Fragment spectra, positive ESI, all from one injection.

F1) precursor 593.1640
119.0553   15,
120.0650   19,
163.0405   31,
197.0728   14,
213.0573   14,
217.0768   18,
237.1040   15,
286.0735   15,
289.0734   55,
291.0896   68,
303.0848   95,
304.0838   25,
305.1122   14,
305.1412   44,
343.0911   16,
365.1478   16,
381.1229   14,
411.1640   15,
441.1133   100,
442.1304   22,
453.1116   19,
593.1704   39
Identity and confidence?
By mass alone: 120.0650 C4H10NO3+. It comes off at 3.4 min.

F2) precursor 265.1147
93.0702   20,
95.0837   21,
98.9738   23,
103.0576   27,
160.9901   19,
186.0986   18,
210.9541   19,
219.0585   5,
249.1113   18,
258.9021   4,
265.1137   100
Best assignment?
Composition C11H18N2NaO4+; not identified further. Another ion of the same compound would help confirm this. It comes off at 2.6 min.

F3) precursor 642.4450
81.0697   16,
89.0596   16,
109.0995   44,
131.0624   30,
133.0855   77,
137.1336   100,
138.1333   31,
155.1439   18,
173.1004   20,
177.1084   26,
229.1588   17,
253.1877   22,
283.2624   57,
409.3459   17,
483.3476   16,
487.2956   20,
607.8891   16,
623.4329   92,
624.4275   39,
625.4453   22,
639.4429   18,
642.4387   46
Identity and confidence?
By mass alone: 155.1439 C10H19O+, 137.1336 C10H17+, 89.0596 C4H9O2+, 81.0697 C6H9+. It comes off at 6.8 min.

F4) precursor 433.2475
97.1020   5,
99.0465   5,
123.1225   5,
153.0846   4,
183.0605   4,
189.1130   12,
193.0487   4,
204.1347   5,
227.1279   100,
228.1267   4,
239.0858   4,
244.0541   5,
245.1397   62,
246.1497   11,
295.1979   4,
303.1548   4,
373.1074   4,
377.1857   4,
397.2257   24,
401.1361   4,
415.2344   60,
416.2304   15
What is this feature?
Ion formula probably C22H33N4O5+. A better scan would help confirm this. It comes off at 4.4 min.
Peak formulas, by exact mass: 97.1020: C7H13+ | 193.0487: C10H9O4+ | 204.1347: C8H18N3O3+ | 246.1497: C15H20NO2+ | 397.2257: C22H29N4O3+ (2 H2O lost) | 415.2344: C22H31N4O4+ (H2O lost)

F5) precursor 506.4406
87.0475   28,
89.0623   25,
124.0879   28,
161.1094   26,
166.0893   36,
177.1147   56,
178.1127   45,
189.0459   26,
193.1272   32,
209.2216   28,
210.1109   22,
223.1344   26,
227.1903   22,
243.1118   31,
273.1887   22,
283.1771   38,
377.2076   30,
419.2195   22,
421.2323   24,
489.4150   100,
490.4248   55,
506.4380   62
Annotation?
Ion formula probably C28H60NO6+. A better scan would help confirm this. It comes off at 7.9 min.

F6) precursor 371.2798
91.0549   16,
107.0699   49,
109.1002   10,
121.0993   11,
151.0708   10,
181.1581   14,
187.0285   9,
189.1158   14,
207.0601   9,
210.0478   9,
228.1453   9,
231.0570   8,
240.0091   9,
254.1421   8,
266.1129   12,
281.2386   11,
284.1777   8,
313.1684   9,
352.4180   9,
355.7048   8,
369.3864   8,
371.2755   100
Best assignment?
By mass alone: 107.0699 C4H11O3+, 91.0549 C7H7+. It comes off at 6.3 min.

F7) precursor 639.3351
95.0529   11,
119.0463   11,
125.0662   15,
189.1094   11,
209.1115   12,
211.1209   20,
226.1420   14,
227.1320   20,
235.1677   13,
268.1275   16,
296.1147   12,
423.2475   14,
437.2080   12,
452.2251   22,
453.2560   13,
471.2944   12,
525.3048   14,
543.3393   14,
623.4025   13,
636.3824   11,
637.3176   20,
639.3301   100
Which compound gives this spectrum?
Composition C31H52NaO12+; not identified further. Another ion of the same compound would help confirm this. It comes off at 5.5 min.

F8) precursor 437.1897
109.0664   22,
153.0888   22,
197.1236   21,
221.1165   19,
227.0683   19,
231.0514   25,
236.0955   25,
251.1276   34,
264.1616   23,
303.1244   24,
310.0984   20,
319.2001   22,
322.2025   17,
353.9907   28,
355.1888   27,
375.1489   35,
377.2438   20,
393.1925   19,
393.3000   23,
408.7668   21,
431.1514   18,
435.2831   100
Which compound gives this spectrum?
Ion formula probably C24H30NaO6+. Another ion of the same compound would help confirm this. It comes off at 5.3 min.

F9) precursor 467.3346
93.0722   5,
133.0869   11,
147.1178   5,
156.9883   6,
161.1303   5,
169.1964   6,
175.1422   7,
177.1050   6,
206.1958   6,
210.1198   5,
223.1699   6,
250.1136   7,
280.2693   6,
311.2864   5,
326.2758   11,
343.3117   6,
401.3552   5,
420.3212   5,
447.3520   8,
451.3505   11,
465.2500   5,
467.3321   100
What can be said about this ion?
By mass alone: 147.1178 C11H15+. It comes off at 7.3 min.

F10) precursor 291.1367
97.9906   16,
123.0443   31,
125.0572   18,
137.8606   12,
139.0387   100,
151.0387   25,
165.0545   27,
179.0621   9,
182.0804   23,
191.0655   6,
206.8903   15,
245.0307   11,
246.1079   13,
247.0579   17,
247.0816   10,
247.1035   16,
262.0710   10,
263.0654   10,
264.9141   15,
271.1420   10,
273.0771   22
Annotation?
Candidate ion formulas, none certain: C12H23N2O4S+ 0.11. It comes off at 2.0 min.

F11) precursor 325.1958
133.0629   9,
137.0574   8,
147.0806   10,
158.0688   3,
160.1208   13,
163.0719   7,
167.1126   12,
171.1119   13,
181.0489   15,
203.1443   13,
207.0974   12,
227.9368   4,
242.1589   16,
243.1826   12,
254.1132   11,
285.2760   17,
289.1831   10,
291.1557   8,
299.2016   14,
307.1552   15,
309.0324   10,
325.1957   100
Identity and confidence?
Ion formula probably C16H30NaO5+. A better scan would help confirm this. It comes off at 3.4 min.

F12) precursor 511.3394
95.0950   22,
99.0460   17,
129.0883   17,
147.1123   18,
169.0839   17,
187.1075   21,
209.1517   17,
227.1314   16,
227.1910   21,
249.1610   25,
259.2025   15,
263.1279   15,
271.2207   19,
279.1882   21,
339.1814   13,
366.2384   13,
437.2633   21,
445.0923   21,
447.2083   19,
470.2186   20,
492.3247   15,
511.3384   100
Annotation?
By mass alone: 147.1123 C6H15N2O2+. It comes off at 5.6 min.

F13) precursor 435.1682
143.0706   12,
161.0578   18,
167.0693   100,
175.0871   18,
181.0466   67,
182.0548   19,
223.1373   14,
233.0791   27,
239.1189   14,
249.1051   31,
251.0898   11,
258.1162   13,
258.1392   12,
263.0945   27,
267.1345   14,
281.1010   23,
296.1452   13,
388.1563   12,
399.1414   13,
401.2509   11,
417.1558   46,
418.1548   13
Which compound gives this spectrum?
Ion formula probably C22H27O9+. A better scan would help confirm this. Some main peaks are unassigned, so the spectrum may be mixed. It comes off at 3.0 min.

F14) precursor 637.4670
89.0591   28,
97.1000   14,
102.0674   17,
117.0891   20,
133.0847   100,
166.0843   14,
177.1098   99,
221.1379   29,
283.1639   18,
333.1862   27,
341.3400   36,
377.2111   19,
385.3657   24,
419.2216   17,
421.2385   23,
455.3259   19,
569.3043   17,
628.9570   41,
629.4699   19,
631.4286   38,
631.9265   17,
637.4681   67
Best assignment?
By mass alone: 97.1000 C7H13+, 89.0591 C4H9O2+. It comes off at 8.0 min.

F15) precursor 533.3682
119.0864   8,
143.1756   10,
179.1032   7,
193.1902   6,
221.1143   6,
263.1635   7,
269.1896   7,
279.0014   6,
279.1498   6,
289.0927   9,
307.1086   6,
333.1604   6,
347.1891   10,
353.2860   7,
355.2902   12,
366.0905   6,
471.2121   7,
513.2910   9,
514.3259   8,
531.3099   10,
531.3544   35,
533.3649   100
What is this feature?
Ion formula probably C26H54NaO9+. Another ion of the same compound would help confirm this. It comes off at 5.9 min.

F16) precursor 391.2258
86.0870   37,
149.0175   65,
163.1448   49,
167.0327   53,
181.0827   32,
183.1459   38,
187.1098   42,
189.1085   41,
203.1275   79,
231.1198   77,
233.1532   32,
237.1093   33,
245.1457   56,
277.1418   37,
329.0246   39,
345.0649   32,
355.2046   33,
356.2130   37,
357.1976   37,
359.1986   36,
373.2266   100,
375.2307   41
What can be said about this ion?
Ion formula probably C20H33F2O5+. A better scan would help confirm this. It comes off at 4.0 min.

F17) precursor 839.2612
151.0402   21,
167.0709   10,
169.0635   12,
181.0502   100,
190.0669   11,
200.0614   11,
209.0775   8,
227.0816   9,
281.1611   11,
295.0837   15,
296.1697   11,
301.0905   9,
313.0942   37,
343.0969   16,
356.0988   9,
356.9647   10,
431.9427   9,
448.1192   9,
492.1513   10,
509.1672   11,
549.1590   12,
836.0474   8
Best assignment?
Likely formula C38H46O21 ([M+H]+, ion C38H47O21+). Class: Tannins. A better scan would help confirm this. It comes off at 3.4 min.
Peak formulas, by exact mass: 167.0709: C9H11O3+ | 169.0635: C12H9O+ | 181.0502: C9H9O4+ | 281.1611: C12H25O7+ | 301.0905: C13H17O8+ | 343.0969: C22H15O4+ | 549.1590: C26H29O13+

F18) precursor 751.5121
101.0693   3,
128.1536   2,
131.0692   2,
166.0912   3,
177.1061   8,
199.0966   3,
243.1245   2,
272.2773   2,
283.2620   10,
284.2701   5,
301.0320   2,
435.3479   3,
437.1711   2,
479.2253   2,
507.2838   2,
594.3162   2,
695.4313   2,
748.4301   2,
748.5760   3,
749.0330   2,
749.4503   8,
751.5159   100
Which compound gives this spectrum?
Ion formula probably C37H76NaO13+. Another ion of the same compound would help confirm this. It comes off at 6.8 min.

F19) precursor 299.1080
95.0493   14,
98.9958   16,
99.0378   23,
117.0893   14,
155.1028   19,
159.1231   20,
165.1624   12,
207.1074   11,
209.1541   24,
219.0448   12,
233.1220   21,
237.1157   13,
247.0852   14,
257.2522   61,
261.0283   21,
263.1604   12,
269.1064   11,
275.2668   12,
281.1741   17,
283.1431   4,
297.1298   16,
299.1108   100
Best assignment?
Ion formula probably C12H20NaO7+. Another ion of the same compound would help confirm this. Some main peaks are unassigned, so the spectrum may be mixed. It comes off at 3.9 min.

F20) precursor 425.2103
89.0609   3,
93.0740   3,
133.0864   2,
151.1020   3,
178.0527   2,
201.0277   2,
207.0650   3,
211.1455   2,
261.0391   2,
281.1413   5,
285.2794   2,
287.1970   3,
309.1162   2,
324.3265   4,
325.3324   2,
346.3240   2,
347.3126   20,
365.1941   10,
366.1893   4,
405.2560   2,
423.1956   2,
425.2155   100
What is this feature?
By mass alone: 133.0864 C6H13O3+, 89.0609 C4H9O2+. It comes off at 6.7 min.

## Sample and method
Organism or sample type: Homo sapiens
Acquired on: maXis
Preparation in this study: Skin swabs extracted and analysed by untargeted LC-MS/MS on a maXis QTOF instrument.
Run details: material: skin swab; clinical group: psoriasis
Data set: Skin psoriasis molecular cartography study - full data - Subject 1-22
